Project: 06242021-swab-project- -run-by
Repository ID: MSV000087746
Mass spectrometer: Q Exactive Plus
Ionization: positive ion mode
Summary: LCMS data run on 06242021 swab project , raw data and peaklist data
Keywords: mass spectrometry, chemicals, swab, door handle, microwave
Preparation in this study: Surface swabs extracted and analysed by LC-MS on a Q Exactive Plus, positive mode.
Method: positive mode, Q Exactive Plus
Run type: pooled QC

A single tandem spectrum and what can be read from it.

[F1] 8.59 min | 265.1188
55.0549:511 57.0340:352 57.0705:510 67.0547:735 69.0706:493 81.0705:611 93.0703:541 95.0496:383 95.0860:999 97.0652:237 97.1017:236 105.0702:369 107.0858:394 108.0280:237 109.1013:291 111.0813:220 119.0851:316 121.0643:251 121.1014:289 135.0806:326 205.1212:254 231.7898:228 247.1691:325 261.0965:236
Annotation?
Ion formula probably C13H17N2O4+. A better scan would help confirm this.
